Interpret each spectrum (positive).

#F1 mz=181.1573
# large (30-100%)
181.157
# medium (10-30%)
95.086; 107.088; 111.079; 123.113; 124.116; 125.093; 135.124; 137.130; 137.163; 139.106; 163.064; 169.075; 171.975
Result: Ion formula probably C12H21O+. This scan alone may not settle the call. Some main peaks are unassigned, so the spectrum may be mixed. Observed at 322 s.

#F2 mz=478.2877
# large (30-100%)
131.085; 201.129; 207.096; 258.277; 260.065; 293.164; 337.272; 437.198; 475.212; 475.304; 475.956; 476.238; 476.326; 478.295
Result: Neutral losses: C2H8NO4P to 337.272. Ion formula probably C23H45NO7P+. This scan alone may not settle the call. Some main peaks are unassigned, so the spectrum may be mixed. Observed at 338 s.

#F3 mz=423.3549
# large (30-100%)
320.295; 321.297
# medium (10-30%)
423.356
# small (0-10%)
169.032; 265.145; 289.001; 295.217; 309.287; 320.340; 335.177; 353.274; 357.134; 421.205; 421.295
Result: [M+H]+ of C25H46N2O3; a weak lead is CCCCCC=CCC=CCCCCCCCC(=O)NCCC[N+](C)(C)CC(=O)[O-] or something close to it. This scan alone may not settle the call. Confidence 0.58. Observed at 338 s.
Possible structures for C25H46N2O3 [M+H]+ (probability): CCCCCC=CCC=CCCCCCCCC(=O)NCCC[N+](C)(C)CC(=O)[O-] 58% | not listed 42%

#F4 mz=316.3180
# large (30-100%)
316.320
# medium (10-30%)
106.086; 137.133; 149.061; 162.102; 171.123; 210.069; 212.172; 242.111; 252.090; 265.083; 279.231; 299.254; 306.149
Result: Ion formula probably C19H42NO2+. This scan alone may not settle the call. Some main peaks are unassigned, so the spectrum may be mixed. Observed at 325 s.

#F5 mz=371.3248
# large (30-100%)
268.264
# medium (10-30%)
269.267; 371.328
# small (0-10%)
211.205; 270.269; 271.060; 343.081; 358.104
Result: Ion formula probably C21H43N2O3+. Confidence 0.77. Observed at 316 s.

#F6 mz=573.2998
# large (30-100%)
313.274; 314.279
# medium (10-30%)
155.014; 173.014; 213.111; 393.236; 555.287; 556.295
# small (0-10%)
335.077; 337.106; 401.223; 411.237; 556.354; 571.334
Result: Neutral losses: H2O to 555.287, C6H12O6 to 393.236. Tentatively the lipid LPI 16:0 (C25H49O12P, [M+H]+). Confidence 0.58. Observed at 335 s.

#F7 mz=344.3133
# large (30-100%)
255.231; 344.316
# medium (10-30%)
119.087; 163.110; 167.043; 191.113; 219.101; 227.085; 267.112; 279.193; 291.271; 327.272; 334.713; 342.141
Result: Ion formula probably C20H42NO3+. This scan alone may not settle the call. Some main peaks are unassigned, so the spectrum may be mixed. Observed at 344 s.

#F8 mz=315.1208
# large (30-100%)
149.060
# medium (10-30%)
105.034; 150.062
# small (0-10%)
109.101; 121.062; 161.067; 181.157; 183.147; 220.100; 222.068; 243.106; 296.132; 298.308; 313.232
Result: Likely Diethylene glycol dibenzoate, O=C(OCCOCCOC(=O)c1ccccc1)c1ccccc1 (C18H18O5, [M+H]+). This scan alone may not settle the call. Confidence 0.80. Observed at 335 s.
Possible structures for C18H18O5 [M+H]+ (probability): Diethylene glycol dibenzoate, O=C(OCCOCCOC(=O)c1ccccc1)c1ccccc1 80% | not listed 20%

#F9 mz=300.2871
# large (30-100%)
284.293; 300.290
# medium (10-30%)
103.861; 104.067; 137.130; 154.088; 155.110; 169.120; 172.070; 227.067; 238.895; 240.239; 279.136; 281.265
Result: Ion formula probably C18H38NO2+. This scan alone may not settle the call. Some main peaks are unassigned, so the spectrum may be mixed. Observed at 339 s.

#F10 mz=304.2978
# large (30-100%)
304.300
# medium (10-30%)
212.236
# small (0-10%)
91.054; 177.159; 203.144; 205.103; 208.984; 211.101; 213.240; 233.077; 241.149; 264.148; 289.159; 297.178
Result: [M]+ of C21H38N; a weak lead is Benzododecinium, CCCCCCCCCCCC[N+](C)(C)Cc1ccccc1 or something close to it. Observed at 350 s.

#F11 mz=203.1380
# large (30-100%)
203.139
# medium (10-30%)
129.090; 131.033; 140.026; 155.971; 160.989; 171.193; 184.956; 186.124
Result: Ion formula probably C12H20NaO+. Another ion of the same compound would help confirm this. Some main peaks are unassigned, so the spectrum may be mixed. Observed at 322 s.

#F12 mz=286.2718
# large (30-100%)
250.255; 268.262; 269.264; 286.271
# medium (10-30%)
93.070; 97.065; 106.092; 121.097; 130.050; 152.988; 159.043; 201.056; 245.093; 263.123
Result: Neutral losses: H2O to 268.262. Ion formula probably C17H36NO2+. Some main peaks are unassigned, so the spectrum may be mixed. Observed at 315 s.

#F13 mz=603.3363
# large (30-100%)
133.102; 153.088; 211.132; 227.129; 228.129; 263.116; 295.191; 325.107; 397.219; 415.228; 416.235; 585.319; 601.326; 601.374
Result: Ion formula probably C30H51O12+. Observed at 323 s.

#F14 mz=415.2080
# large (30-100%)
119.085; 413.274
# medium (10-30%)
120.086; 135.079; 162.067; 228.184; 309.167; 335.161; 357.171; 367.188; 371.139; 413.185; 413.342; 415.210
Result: Ion formula probably C24H31O6+. This scan alone may not settle the call. Observed at 318 s.

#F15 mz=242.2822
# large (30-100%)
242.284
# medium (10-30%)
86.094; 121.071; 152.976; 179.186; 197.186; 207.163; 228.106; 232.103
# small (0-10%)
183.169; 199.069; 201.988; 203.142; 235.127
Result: Ion formula probably C16H36N+. This scan alone may not settle the call. Observed at 339 s.

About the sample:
Species: Homo sapiens
Mass spectrometer: maXis
Sample: method: maXis Impact, ESI positive; extract: ethanol-water (1:1); material: hand skin swab; time: 4 months after first collection (Time2)
Study: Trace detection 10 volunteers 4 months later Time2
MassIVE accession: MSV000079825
